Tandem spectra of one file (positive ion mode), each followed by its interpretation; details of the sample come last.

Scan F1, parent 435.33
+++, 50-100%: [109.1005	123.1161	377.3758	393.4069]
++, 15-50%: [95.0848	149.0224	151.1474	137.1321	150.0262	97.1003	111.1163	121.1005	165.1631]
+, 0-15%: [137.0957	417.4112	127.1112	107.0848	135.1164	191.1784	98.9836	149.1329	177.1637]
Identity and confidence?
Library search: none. No formula scored well. By mass alone: 165.1631 C12H21+, 151.1474 C11H19+, 137.1321 C10H17+, 137.0957 C9H13O+, 135.1164 C10H15+, 127.1112 C8H15O+, 123.1161 C9H15+, 121.1005 C9H13+, 111.1163 C8H15+, 109.1005 C8H13+, 107.0848 C8H11+, 97.1003 C7H13+, 95.0848 C7H11+. RT 2442 s.

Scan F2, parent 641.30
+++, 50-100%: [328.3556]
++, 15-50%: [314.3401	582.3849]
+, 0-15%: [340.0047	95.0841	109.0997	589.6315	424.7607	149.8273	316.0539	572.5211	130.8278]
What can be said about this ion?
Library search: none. No formula scored well. RT 2456 s.

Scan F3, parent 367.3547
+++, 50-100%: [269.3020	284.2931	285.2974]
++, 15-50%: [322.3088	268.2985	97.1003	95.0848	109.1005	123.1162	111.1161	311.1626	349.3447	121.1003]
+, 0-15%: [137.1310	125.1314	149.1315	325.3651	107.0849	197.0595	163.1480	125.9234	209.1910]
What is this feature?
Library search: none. No formula scored well. By mass alone: 163.1480 C12H19+, 149.1315 C11H17+, 125.1314 C9H17+, 123.1162 C9H15+, 121.1003 C9H13+, 111.1161 C8H15+, 109.1005 C8H13+, 107.0849 C8H11+, 97.1003 C7H13+, 95.0848 C7H11+. RT 2439 s.

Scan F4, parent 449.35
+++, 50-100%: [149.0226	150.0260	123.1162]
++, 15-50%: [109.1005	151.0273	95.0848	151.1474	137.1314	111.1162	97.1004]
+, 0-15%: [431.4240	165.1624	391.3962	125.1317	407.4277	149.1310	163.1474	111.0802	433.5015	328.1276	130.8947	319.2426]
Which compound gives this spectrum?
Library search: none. No formula scored well. By mass alone: 165.1624 C12H21+, 163.1474 C12H19+, 151.1474 C11H19+, 137.1314 C10H17+, 125.1317 C9H17+, 123.1162 C9H15+, 111.1162 C8H15+, 111.0802 C7H11O+, 109.1005 C8H13+, 97.1004 C7H13+, 95.0848 C7H11+. RT 2610 s.

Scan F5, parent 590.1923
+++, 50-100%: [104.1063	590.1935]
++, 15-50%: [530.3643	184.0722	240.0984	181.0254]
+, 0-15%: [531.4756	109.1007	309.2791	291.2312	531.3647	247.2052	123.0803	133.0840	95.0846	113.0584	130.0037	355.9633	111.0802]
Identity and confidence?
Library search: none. No formula scored well. By mass alone: 123.0803 C8H11O+, 111.0802 C7H11O+, 109.1007 C8H13+, 104.1063 C5H14NO+, 95.0846 C7H11+. RT 2430 s.

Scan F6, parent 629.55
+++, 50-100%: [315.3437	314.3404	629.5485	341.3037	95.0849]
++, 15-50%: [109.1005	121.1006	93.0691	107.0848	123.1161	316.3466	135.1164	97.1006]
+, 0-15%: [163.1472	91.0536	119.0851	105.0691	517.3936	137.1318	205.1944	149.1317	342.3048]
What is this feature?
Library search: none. No formula scored well. By mass alone: 163.1472 C12H19+, 149.1317 C11H17+, 137.1318 C10H17+, 135.1164 C10H15+, 123.1161 C9H15+, 121.1006 C9H13+, 119.0851 C9H11+, 109.1005 C8H13+, 107.0848 C8H11+, 105.0691 C8H9+, 97.1006 C7H13+, 95.0849 C7H11+, 93.0691 C7H9+, 91.0536 C7H7+. RT 2644 s.

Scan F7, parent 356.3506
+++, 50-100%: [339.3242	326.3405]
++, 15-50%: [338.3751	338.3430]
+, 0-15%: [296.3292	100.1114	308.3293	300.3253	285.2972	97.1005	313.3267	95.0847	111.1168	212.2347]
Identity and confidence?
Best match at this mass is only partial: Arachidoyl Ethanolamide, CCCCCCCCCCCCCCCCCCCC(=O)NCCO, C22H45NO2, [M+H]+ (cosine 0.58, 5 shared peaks). No formula scored well. By mass alone: 100.1114 C6H14N+. RT 2591 s.

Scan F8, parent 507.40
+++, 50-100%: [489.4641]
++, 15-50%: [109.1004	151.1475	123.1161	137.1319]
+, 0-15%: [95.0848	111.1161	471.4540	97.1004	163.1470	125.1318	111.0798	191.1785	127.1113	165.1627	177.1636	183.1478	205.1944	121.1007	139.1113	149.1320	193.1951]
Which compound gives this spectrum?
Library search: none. No formula scored well. By mass alone: 165.1627 C12H21+, 163.1470 C12H19+, 151.1475 C11H19+, 137.1319 C10H17+, 127.1113 C8H15O+, 125.1318 C9H17+, 123.1161 C9H15+, 121.1007 C9H13+, 111.1161 C8H15+, 111.0798 C7H11O+, 109.1004 C8H13+, 97.1004 C7H13+, 95.0848 C7H11+. RT 2604 s.

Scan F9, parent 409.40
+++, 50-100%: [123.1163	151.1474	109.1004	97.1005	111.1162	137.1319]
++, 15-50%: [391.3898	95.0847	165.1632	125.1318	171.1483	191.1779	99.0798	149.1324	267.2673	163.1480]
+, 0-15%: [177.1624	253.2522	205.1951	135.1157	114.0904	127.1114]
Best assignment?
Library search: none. No formula scored well. By mass alone: 171.1483 C9H19N2O+, 165.1632 C12H21+, 163.1480 C12H19+, 151.1474 C11H19+, 149.1324 C11H17+, 137.1319 C10H17+, 135.1157 C10H15+, 127.1114 C8H15O+, 125.1318 C9H17+, 123.1163 C9H15+, 111.1162 C8H15+, 109.1004 C8H13+, 99.0798 C6H11O+, 97.1005 C7H13+, 95.0847 C7H11+. RT 2398 s.

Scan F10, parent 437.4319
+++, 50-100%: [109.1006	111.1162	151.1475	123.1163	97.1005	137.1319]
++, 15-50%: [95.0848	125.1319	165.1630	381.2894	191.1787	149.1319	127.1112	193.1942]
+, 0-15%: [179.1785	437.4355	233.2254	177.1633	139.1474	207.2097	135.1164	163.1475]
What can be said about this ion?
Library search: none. No formula scored well. By mass alone: 165.1630 C12H21+, 163.1475 C12H19+, 151.1475 C11H19+, 149.1319 C11H17+, 139.1474 C10H19+, 137.1319 C10H17+, 135.1164 C10H15+, 127.1112 C8H15O+, 125.1319 C9H17+, 123.1163 C9H15+, 111.1162 C8H15+, 109.1006 C8H13+, 97.1005 C7H13+, 95.0848 C7H11+. RT 2431 s.

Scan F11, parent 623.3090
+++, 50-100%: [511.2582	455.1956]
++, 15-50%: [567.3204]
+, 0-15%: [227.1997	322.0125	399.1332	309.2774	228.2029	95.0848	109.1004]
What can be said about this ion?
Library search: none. No formula scored well. By mass alone: 95.0848 C7H11+. RT 2647 s.

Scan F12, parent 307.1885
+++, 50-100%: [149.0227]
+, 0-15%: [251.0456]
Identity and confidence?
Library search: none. No formula scored well. RT 2626 s.

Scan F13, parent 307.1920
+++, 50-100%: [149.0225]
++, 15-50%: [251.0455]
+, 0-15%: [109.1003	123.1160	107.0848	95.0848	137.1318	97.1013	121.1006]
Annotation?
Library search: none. No formula scored well. By mass alone: 137.1318 C10H17+, 123.1160 C9H15+, 109.1003 C8H13+, 107.0848 C8H11+, 97.1013 C7H13+, 95.0848 C7H11+. RT 2568 s.

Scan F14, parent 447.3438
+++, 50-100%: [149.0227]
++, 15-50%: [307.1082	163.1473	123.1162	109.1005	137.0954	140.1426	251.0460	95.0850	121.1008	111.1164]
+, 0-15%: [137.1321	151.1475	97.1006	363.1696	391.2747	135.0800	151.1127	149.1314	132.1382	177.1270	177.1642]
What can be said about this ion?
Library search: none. No formula scored well. By mass alone: 163.1473 C12H19+, 151.1475 C11H19+, 149.1314 C11H17+, 140.1426 C9H18N+, 137.1321 C10H17+, 137.0954 C9H13O+, 135.0800 C9H11O+, 132.1382 C7H18NO+, 123.1162 C9H15+, 121.1008 C9H13+, 111.1164 C8H15+, 109.1005 C8H13+, 97.1006 C7H13+, 95.0850 C7H11+. RT 2411 s.

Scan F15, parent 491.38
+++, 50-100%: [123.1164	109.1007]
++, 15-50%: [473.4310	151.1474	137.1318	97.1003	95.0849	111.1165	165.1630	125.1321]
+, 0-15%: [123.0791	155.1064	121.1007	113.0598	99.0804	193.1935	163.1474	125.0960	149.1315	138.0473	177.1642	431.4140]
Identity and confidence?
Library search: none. No formula scored well. By mass alone: 165.1630 C12H21+, 163.1474 C12H19+, 155.1064 C9H15O2+, 151.1474 C11H19+, 149.1315 C11H17+, 137.1318 C10H17+, 125.1321 C9H17+, 125.0960 C8H13O+, 123.1164 C9H15+, 121.1007 C9H13+, 113.0598 C6H9O2+, 111.1165 C8H15+, 109.1007 C8H13+, 99.0804 C6H11O+, 97.1003 C7H13+, 95.0849 C7H11+. RT 2619 s.

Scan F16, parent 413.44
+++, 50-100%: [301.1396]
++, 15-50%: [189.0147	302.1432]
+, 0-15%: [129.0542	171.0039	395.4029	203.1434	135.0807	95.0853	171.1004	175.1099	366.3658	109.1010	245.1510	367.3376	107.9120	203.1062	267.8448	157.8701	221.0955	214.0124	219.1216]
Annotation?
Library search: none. No formula scored well. By mass alone: 129.0542 C6H9O3+, 109.1010 C8H13+, 95.0853 C7H11+. RT 2488 s.

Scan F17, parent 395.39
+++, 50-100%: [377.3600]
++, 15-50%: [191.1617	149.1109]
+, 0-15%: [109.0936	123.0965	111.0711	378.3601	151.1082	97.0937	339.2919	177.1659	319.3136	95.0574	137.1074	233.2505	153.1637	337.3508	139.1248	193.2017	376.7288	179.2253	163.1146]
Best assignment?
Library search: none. No formula scored well. By mass alone: 153.1637 C11H21+, 137.1074 C8H13N2+. RT 2666 s.

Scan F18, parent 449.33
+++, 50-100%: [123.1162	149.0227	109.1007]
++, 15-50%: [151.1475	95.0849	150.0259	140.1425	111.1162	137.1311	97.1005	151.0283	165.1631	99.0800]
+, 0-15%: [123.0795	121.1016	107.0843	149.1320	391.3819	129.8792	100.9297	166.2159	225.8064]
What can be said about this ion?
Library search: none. No formula scored well. By mass alone: 165.1631 C12H21+, 151.1475 C11H19+, 149.1320 C11H17+, 140.1425 C9H18N+, 137.1311 C10H17+, 123.1162 C9H15+, 111.1162 C8H15+, 109.1007 C8H13+, 107.0843 C8H11+, 99.0800 C6H11O+, 97.1005 C7H13+, 95.0849 C7H11+. RT 2551 s.

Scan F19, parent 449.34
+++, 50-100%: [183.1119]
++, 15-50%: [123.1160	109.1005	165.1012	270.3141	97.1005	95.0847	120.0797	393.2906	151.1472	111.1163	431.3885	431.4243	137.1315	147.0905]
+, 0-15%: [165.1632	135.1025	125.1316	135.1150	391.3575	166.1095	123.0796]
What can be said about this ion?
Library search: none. No formula scored well. By mass alone: 165.1632 C12H21+, 151.1472 C11H19+, 147.0905 C9H11N2+, 137.1315 C10H17+, 125.1316 C9H17+, 123.1160 C9H15+, 120.0797 C8H10N+, 111.1163 C8H15+, 109.1005 C8H13+, 97.1005 C7H13+, 95.0847 C7H11+. RT 2421 s.

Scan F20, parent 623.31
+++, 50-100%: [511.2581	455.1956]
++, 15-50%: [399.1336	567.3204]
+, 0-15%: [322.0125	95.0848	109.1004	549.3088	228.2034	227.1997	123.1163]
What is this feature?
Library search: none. No formula scored well. By mass alone: 109.1004 C8H13+, 95.0848 C7H11+. RT 2583 s.

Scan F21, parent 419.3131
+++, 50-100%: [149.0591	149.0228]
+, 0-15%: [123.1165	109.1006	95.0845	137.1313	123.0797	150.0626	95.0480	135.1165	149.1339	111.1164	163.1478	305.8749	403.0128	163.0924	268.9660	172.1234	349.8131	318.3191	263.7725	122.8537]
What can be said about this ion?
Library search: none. No formula scored well. By mass alone: 163.1478 C12H19+, 137.1313 C10H17+, 135.1165 C10H15+, 123.1165 C9H15+, 123.0797 C8H11O+, 111.1164 C8H15+, 109.1006 C8H13+, 95.0845 C7H11+. RT 2503 s.

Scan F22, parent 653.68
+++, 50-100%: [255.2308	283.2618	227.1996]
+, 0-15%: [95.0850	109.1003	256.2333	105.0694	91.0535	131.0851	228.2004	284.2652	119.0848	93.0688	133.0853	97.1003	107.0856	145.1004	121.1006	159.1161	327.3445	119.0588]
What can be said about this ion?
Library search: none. No formula scored well. By mass alone: 133.0853 C6H13O3+, 131.0851 C10H11+, 119.0848 C9H11+, 109.1003 C8H13+, 105.0694 C8H9+, 95.0850 C7H11+, 93.0688 C7H9+, 91.0535 C7H7+. RT 2505 s.

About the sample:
Organism: Homo sapiens
Acquired on: LTQ Orbitrap Velos
Study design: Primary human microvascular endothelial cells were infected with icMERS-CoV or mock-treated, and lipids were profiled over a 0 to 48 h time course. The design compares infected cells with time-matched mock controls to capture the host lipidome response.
Time: 0 h
Material: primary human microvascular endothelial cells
Method: lipidomics, positive mode, HSS T3 column, LTQ Orbitrap Velos
Extract: MPLEx chloroform phase (lipids)
Treatment: mock infection
Study: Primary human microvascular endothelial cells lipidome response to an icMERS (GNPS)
